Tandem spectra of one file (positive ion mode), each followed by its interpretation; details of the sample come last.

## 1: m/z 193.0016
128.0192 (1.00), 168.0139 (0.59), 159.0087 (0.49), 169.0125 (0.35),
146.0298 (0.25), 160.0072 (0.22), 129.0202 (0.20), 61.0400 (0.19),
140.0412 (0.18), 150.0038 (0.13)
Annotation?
No annotation. Observed at 13 s.

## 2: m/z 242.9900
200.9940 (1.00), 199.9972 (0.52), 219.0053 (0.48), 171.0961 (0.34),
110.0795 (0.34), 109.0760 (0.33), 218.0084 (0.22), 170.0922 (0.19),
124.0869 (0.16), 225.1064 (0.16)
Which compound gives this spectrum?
Unknown. Observed at 14 s.

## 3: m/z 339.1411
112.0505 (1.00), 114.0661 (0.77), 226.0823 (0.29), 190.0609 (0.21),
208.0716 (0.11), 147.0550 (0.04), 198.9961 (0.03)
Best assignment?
Tentative composition C15H24NaO7+. This ion alone may not settle the call. Observed at 20 s.

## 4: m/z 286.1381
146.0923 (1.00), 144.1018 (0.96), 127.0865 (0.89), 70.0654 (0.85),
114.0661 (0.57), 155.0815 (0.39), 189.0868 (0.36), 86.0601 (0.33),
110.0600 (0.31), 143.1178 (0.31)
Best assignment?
C12H20N3O5+; most likely C12H19N3O5 as [M+H]+. No structure assigned. Confidence 0.73. Observed at 21 s.
Peaks:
- 70.0654 C4H8N+
- 86.0601 C4H8NO+
- 110.0600 C6H8NO+
- 114.0661 C4H8N3O+
- 127.0865 C6H11N2O+
- 143.1178 C7H15N2O+
- 144.1018 C7H14NO2+
- 146.0923 C5H12N3O2+
- 155.0815 C7H11N2O2+
- 189.0868 C7H13N2O4+ (loss of C5H7NO)

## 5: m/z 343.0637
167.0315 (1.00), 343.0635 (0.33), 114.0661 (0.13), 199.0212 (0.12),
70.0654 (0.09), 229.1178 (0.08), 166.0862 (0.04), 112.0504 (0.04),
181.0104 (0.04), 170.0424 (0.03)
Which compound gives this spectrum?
Tentative composition C12H16NaO10+. This scan alone may not settle the call. Confidence 0.72. Observed at 23 s.
Peaks:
- 167.0315 C6H8NaO4+
- 199.0212 C6H8NaO6+
- 343.0635 C12H16NaO10+ precursor

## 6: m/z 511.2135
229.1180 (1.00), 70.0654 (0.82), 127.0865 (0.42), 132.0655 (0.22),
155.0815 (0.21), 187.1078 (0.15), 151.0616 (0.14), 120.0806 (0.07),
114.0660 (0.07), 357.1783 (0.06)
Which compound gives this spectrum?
Tentative composition C21H31N6O9+. Confidence 0.68. Observed at 27 s.
Peaks:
- 70.0654 C4H8N+
- 114.0660 C4H8N3O+
- 120.0806 C8H10N+
- 127.0865 C6H11N2O+
- 132.0655 C5H10NO3+
- 151.0616 C6H7N4O+
- 155.0815 C7H11N2O2+
- 187.1078 C8H15N2O3+
- 229.1180 C10H17N2O4+

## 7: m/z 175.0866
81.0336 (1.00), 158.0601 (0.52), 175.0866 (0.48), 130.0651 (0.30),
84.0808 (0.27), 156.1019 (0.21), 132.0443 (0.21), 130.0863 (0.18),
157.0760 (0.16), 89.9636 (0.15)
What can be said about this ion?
Tentative composition C10H11N2O+. Confidence 0.89. Observed at 32 s.
Peaks:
- 81.0336 C5H5O+ (loss of C5H6N2)
- 130.0651 C9H8N+ (loss of CH3NO)
- 132.0443 C8H6NO+ (loss of C2H5N)
- 157.0760 C10H9N2+ (loss of H2O)
- 158.0601 C10H8NO+ (loss of NH3)
- 175.0866 C10H11N2O+ precursor

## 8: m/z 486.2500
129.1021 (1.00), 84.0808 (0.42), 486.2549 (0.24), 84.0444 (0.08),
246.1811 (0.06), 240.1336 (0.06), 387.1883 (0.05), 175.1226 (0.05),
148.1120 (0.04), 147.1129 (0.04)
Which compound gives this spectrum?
Low-mass fragments fit 129.1021 C6H13N2O+, 84.0808 C5H10N+, 84.0444 C4H6NO+. Observed at 40 s.

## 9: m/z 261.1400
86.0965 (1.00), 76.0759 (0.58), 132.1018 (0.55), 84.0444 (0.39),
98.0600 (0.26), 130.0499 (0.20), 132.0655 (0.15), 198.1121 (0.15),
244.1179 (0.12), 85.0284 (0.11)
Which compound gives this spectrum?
Low-mass fragments fit 132.1018 C6H14NO2+, 84.0444 C4H6NO+, 76.0759 C3H10NO+. Observed at 41 s.

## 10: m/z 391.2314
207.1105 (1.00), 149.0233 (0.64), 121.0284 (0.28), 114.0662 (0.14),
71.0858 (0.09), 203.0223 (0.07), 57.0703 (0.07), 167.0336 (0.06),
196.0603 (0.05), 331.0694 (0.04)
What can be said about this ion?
Tentative composition C18H32N4NaO4+. Confidence 0.82. Observed at 42 s.
Peaks:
- 57.0703 C4H9+
- 71.0858 C5H11+
- 114.0662 C4H8N3O+
- 121.0284 C7H5O2+
- 149.0233 C8H5O3+
- 196.0603 C9H10NO4+
- 207.1105 C9H16N2NaO2+

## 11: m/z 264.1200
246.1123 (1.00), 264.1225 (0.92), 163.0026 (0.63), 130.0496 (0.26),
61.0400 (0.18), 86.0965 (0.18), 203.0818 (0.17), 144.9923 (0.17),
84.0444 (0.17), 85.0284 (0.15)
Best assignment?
Tentative composition C14H18NO4+. Confidence 0.76. Observed at 44 s.
Peaks:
- 84.0444 C4H6NO+
- 85.0284 C4H5O2+
- 86.0965 C5H12N+
- 130.0496 C5H8NO3+
- 246.1123 C14H16NO3+ (loss of H2O)
- 264.1225 C14H18NO4+ precursor

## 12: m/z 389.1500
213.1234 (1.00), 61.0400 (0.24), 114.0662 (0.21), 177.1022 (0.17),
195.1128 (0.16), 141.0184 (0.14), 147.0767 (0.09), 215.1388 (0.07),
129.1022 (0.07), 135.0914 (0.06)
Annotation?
Low-mass fragments fit 147.0767 C5H11N2O3+, 141.0184 C6H5O4+, 135.0914 C8H11N2+, 129.1022 C6H13N2O+, 114.0662 C4H8N3O+. Observed at 46 s.

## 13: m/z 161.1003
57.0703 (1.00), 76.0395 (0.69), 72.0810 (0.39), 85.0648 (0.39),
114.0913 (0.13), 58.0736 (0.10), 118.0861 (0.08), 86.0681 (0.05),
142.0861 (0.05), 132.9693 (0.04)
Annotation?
C7H14NO3+; most likely C7H13NO3 as [M+H]+. No structure assigned. Class: Carboxylic acids and derivatives. What was isolated is the M+1 isotope of that ion. Confidence 0.90. Observed at 49 s.

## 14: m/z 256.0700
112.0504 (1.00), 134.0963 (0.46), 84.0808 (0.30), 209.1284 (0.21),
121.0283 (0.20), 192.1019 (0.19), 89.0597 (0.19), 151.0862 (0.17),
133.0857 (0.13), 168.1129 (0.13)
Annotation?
Low-mass fragments fit 112.0504 C4H6N3O+, 89.0597 C4H9O2+. Observed at 51 s.

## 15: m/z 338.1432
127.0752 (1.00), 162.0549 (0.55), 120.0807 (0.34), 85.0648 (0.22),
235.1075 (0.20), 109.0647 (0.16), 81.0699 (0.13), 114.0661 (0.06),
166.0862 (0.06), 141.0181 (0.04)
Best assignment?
Tentative composition C13H24NO9+. Confidence 0.81. Observed at 54 s.
Peaks:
- 81.0699 C6H9+
- 85.0648 C5H9O+
- 109.0647 C7H9O+
- 127.0752 C7H11O2+
- 141.0181 C6H5O4+
- 162.0549 C9H8NO2+
- 166.0862 C9H12NO2+

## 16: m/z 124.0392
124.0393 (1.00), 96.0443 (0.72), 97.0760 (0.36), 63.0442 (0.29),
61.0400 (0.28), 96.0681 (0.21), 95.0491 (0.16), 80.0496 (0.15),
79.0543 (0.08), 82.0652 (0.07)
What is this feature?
C6H6NO2+; most likely C6H5NO2 as [M+H]+. No structure assigned. Observed at 55 s.

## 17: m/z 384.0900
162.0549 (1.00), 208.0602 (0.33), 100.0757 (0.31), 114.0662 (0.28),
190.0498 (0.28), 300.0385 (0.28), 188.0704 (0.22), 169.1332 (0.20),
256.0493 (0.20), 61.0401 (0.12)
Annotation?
Tentative composition C14H19NNaO10+. This ion alone may not settle the call. Confidence 0.84. Observed at 56 s.
Peaks:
- 100.0757 C5H10NO+
- 162.0549 C9H8NO2+
- 188.0704 C11H10NO2+
- 190.0498 C10H8NO3+
- 208.0602 C10H10NO4+

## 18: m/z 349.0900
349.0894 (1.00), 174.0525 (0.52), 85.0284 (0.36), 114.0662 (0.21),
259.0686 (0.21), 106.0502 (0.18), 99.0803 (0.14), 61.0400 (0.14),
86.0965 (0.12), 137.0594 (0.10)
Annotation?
Low-mass fragments fit 114.0662 C4H8N3O+, 106.0502 C3H8NO3+, 99.0803 C6H11O+, 86.0965 C5H12N+, 85.0284 C4H5O2+. Formula candidates: C11H18N4O7P+ (score 0.47, explains 97%). Observed at 72 s.

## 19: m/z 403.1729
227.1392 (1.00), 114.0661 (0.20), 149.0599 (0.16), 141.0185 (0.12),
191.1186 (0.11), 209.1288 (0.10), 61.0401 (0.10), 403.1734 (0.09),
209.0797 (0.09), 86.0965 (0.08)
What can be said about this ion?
Tentative composition C17H27N2O9+. Confidence 0.59. Observed at 72 s.
Peaks:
- 86.0965 C5H12N+
- 141.0185 C6H5O4+
- 149.0599 C9H9O2+
- 191.1186 C11H15N2O+
- 209.1288 C11H17N2O2+
- 227.1392 C11H19N2O3+
- 403.1734 C17H27N2O9+ precursor

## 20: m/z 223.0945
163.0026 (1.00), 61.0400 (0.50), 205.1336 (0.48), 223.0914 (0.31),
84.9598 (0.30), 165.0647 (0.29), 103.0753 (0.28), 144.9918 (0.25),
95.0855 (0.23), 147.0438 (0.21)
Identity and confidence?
Low-mass fragments fit 103.0753 C5H11O2+, 95.0855 C7H11+. Observed at 73 s.

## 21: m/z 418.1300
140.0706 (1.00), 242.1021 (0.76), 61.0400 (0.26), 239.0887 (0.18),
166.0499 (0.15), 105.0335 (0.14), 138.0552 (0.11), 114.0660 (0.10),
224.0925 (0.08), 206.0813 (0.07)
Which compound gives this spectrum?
Low-mass fragments fit 140.0706 C7H10NO2+, 138.0552 C7H8NO2+, 114.0660 C4H8N3O+. Observed at 83 s.

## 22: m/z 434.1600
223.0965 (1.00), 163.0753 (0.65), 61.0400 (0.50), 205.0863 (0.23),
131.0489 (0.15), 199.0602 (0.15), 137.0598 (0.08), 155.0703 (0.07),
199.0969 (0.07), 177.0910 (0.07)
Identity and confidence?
Low-mass fragments fit 155.0703 C8H11O3+. Observed at 84 s.

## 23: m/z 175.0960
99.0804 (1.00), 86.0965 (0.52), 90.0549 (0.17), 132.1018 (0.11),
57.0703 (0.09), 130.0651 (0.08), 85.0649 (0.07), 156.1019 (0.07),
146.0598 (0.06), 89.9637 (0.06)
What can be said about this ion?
Low-mass fragments fit 130.0651 C9H8N+, 99.0804 C6H11O+, 85.0649 C5H9O+, 57.0703 C4H9+. Observed at 94 s.

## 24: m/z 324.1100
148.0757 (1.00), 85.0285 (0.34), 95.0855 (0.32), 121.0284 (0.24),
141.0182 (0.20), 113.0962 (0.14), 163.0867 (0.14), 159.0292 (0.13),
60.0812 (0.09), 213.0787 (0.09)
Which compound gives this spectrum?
Low-mass fragments fit 113.0962 C7H13O+, 95.0855 C7H11+, 85.0285 C4H5O2+, 60.0812 C3H10N+. Formula candidates: C12H22NO7S+ (score 0.21, explains 88%); C15H19ClN3O3+ (score 0.09, explains 91%). Observed at 111 s.

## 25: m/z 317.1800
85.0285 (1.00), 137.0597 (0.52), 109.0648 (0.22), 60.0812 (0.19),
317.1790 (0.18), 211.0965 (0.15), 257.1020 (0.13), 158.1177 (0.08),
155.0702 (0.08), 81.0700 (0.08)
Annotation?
Low-mass fragments fit 158.1177 C8H16NO2+, 155.0702 C8H11O3+, 109.0648 C7H9O+, 85.0285 C4H5O2+, 81.0700 C6H9+, 60.0812 C3H10N+. Observed at 112 s.

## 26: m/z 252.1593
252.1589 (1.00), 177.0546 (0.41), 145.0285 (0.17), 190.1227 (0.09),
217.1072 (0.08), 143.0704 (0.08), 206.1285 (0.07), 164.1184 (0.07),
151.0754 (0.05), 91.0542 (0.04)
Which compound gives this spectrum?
Formula candidates: C14H22NO3+ (score 0.71, explains 46%). Top candidate: [M+H]+ of C14H21NO3. Assuming C14H22NO3+: fragment formulas: 190.1227 C12H16NO+, 151.0754 C9H11O2+, 143.0704 C7H11O3+, 91.0542 C7H7+. Observed at 113 s.

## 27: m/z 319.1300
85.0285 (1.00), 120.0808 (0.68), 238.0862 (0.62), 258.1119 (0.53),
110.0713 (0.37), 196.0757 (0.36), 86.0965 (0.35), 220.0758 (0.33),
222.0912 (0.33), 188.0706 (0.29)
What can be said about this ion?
Reads as calcium adduct ion (CaC13H24N2O3Na+). Confidence 0.58. Observed at 115 s.

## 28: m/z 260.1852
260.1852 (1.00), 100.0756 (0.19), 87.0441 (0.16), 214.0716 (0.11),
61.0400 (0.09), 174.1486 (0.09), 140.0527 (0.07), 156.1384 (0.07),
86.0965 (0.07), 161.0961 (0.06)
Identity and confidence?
Tentative composition C13H26NO4+. Confidence 0.83. Observed at 117 s.
Peaks:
- 86.0965 C5H12N+
- 87.0441 C4H7O2+
- 100.0756 C5H10NO+
- 156.1384 C9H18NO+
- 161.0961 C11H13O+ (loss of C2H13NO3)
- 174.1486 C9H20NO2+ (loss of C4H6O2)
- 260.1852 C13H26NO4+ precursor

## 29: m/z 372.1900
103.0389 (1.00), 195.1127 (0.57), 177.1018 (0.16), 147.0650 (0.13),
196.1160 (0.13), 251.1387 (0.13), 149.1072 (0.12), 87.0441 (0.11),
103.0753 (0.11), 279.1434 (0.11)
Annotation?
Low-mass fragments fit 149.1072 C9H13N2+, 103.0753 C5H11O2+, 103.0389 C4H7O3+, 87.0441 C4H7O2+. Formula candidates: C20H26N3O4+ (score 0.20, explains 80%). Observed at 120 s.

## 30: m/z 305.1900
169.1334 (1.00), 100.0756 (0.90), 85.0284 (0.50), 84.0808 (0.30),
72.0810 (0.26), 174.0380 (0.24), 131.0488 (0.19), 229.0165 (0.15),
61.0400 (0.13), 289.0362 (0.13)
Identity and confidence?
Low-mass fragments fit 169.1334 C9H17N2O+, 100.0756 C5H10NO+, 85.0284 C4H5O2+, 84.0808 C5H10N+, 72.0810 C4H10N+. Observed at 120 s.

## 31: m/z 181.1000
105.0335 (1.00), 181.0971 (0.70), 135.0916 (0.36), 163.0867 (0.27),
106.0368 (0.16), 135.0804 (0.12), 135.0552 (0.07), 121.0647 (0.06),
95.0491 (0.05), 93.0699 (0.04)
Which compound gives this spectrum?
No annotation. Observed at 123 s.

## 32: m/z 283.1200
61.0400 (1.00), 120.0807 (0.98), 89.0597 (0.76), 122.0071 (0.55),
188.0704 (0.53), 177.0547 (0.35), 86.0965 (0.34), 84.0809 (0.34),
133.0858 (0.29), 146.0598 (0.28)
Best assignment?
Low-mass fragments fit 133.0858 C6H13O3+, 120.0807 C8H10N+, 89.0597 C4H9O2+, 86.0965 C5H12N+, 84.0809 C5H10N+. Observed at 130 s.

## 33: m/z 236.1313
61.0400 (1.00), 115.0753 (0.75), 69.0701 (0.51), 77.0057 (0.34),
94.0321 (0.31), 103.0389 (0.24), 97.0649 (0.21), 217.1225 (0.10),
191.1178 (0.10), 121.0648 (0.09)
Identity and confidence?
Low-mass fragments fit 115.0753 C6H11O2+, 103.0389 C4H7O3+, 69.0701 C5H9+. Observed at 132 s.

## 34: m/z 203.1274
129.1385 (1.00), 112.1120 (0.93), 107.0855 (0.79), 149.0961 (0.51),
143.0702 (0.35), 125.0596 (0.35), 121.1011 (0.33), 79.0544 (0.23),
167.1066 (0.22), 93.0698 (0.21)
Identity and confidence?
Losses from the precursor: 2 H2O to 167.1066, 3 H2O to 149.0961. Low-mass fragments fit 143.0702 C7H11O3+, 129.1385 C7H17N2+, 112.1120 C7H14N+. Observed at 135 s.

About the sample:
Species: Homo sapiens
Mass spectrometer: Q Exactive
Preparation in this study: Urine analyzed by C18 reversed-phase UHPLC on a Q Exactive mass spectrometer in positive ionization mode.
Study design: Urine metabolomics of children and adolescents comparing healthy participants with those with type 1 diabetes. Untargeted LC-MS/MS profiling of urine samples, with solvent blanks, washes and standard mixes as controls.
Sample metadata: material: urine; clinical group: healthy; method: C18 RP-UHPLC positive mode, Q Exactive
Study: SEED Grants - - Urine
